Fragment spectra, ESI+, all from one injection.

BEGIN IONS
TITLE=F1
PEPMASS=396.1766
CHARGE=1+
251.1026 100 C12H15N2O4+
136.0760 45 C8H10NO+
252.1065 18
72.0810 14 C4H10N+
85.0397 12 C3H5N2O+
279.0980 11 C13H15N2O5+
89.1074 10 C4H13N2+
120.0808 9 C8H10N+
188.0710 9 C11H10NO2+
206.0813 7 C11H12NO3+
191.0819 7 C10H11N2O2+
146.0604 6 C9H8NO+
137.0794 6
84.0809 6 C5H10N+
129.1024 5 C6H13N2O+
389.2383 4
END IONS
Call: [M+H]+ of C18H25N3O7; a weak lead is Asp-Tyr-Val, CC(C)C(NC(=O)C(Cc1ccc(O)cc1)NC(=O)C(N)CC(=O)O)C(=O)O or something close to it. Confidence 0.62. Elutes at 1.9 min.
Chance of each structure for C18H25N3O7 [M+H]+: Asp-Tyr-Val, CC(C)C(NC(=O)C(Cc1ccc(O)cc1)NC(=O)C(N)CC(=O)O)C(=O)O, p=62% | Tyr-Asp-Val, CC(C)C(NC(=O)C(CC(=O)O)NC(=O)C(N)Cc1ccc(O)cc1)C(=O)O, p=4% | something else, p=34%

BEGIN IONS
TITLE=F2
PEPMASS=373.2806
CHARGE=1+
129.1024 100 C6H13N2O+
84.0808 84 C5H10N+
86.0965 50 C5H12N+
373.2811 25 C18H37N4O4+ (precursor)
199.1807 18 C11H23N2O+
244.0964 12
72.0810 11 C4H10N+
116.0707 10 C5H10NO2+
70.0654 9 C4H8N+
130.0863 9 C6H12NO2+
242.1858 8 C12H24N3O2+
85.0842 7
313.9938 5
101.1073 5 C5H13N2+
130.1060 5
227.1750 5 C12H23N2O2+
247.2323 5
110.8408 4
END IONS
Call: [M+H]+ of C18H36N4O4; a weak lead is Lys-Ile-Leu, CCC(C)C(NC(=O)C(N)CCCCN)C(=O)NC(CC(C)C)C(=O)O or something close to it. Class: Polypeptides. Confidence 0.52. Elutes at 2.0 min.

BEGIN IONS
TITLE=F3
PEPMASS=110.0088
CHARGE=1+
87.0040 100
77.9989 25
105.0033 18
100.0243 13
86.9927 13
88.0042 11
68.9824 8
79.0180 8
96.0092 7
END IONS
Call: Likely magnesium adduct ion: MgC3H4NO2+. Confidence 0.94. Elutes at 2.1 min.

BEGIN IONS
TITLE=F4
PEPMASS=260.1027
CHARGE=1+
188.0708 100 C11H10NO2+
132.0811 27 C9H10N+
130.0652 21 C9H8N+
205.0972 20 C11H13N2O2+
170.0599 19 C11H8NO+
141.0663 18 C6H9N2O2+
158.1176 16
260.1032 16 C13H14N3O3+ (precursor)
216.1130 15 C12H14N3O+
86.0964 14
102.0551 12 C4H8NO2+
216.1019 11
85.0397 10 C3H5N2O+
152.0706 9 C8H10NO2+
107.0493 8 C7H7O+
145.0763 7 C9H9N2+
91.8913 7
159.0917 7 C10H11N2+
187.0868 7 C11H11N2O+
244.1079 7
144.0809 6 C10H10N+
175.0755 6 C11H11O2+
84.0807 6 C5H10N+
232.1079 6 C12H14N3O2+
146.0602 6 C9H8NO+
237.9085 5
132.1019 5
237.8280 5
END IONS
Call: Ion formula probably C13H14N3O3+. Confidence 0.78. Elutes at 1.9 min.

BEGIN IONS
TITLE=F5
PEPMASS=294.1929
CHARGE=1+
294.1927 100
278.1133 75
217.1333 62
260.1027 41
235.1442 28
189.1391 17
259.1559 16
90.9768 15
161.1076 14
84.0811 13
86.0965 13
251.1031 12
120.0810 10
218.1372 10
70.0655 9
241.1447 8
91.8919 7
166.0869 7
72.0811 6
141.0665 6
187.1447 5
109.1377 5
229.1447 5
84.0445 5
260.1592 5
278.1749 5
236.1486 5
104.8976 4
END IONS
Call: Losses from the precursor: H2O + NH3 to 259.1559. Fragments with one fitting formula: 161.1076 C10H13N2+, 141.0665 C6H9N2O2+, 120.0810 C8H10N+, 86.0965 C5H12N+, 84.0811 C5H10N+, 84.0445 C4H6NO+, 72.0811 C4H10N+, 70.0655 C4H8N+. Elutes at 1.9 min.

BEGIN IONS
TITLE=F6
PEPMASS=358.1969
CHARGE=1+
116.0707 100 C5H10NO2+
70.0653 98 C4H8N+
215.1391 42 C10H19N2O3+
86.0964 42 C5H12N+
197.1288 29 C10H17N2O2+
199.1080 26 C9H15N2O3+
227.1023 20 C10H15N2O4+
72.0811 16 C4H10N+
84.0445 13 C4H6NO+
243.1341 13 C11H19N2O4+
84.0808 12 C5H10N+
204.0516 12
118.0862 10 C5H12NO2+
358.1965 9 C16H28N3O6+ (precursor)
284.0270 8
102.0550 8 C4H8NO2+
182.1292 8 C9H16N3O+
132.1021 7 C6H14NO2+
129.1023 6 C6H13N2O+
313.1028 6
170.1175 6 C9H16NO2+
71.0687 6
208.0287 5
225.1233 5 C11H17N2O3+
228.1061 5
103.0388 4 C4H7O3+
117.0740 4
END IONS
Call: [M+H]+ of C16H27N3O6; a weak lead is Ile-Glu-Pro, CCC(C)C(N)C(=O)NC(CCC(=O)O)C(=O)N1CCCC1C(=O)O or something close to it. Class: Carboxylic acids and derivatives. Confidence 0.51. Elutes at 2.0 min.
Chance of each structure for C16H27N3O6 [M+H]+: Glu-Leu-Pro, CC(C)CC(NC(=O)C(N)CCC(=O)O)C(=O)N1CCCC1C(=O)O, p=9% | Ile-Glu-Pro, CCC(C)C(N)C(=O)NC(CCC(=O)O)C(=O)N1CCCC1C(=O)O, p=5% | Leu-Glu-Pro, CC(C)CC(N)C(=O)NC(CCC(=O)O)C(=O)N1CCCC1C(=O)O, p=4% | Glu-Ile-Pro, CCC(C)C(NC(=O)C(N)CCC(=O)O)C(=O)N1CCCC1C(=O)O, p=3% | something else, p=79%

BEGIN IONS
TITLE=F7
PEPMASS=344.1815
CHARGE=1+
116.0707 100 C5H10NO2+
201.1237 41 C9H17N2O3+
86.0965 24 C5H12N+
70.0654 17 C4H8N+
200.1396 10 C9H18N3O2+
117.0740 7
84.0808 6 C5H10N+
141.1024 6 C7H13N2O+
183.1130 5 C9H15N2O2+
89.0597 5 C4H9O2+
186.1241 5 C8H16N3O2+
229.1184 5 C10H17N2O4+
133.0862 4 C6H13O3+
72.0811 4 C4H10N+
END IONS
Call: [M+H]+ of C15H25N3O6; a weak lead is Asp-Ile-Pro, CCC(C)C(NC(=O)C(N)CC(=O)O)C(=O)N1CCCC1C(=O)O or something close to it. Class: Carboxylic acids and derivatives. Confidence 0.56. Elutes at 2.0 min.
Chance of each structure for C15H25N3O6 [M+H]+: Asp-Ile-Pro, CCC(C)C(NC(=O)C(N)CC(=O)O)C(=O)N1CCCC1C(=O)O, p=56% | Asp-Leu-Pro, CC(C)CC(NC(=O)C(N)CC(=O)O)C(=O)N1CCCC1C(=O)O, p=5% | something else, p=39%

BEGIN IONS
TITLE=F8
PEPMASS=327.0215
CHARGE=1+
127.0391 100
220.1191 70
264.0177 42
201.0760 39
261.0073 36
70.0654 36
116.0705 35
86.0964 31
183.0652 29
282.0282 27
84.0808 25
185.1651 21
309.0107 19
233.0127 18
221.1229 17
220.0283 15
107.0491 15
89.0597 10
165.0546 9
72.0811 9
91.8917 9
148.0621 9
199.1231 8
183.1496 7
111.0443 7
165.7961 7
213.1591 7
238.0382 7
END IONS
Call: Ion formula probably C11H11N4O4S2+. This scan alone may not settle the call. Elutes at 2.0 min.

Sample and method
Source: Homo sapiens
Mass spectrometer: Q Exactive
Study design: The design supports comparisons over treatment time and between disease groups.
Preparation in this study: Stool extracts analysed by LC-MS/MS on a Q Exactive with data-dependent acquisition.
Time: week 4
Material: feces
Clinical group: Crohn's disease
Dataset: Untargeted Metabolomics Samples UCSD
Keywords: untargeted metabolomics, LCMS
Accession: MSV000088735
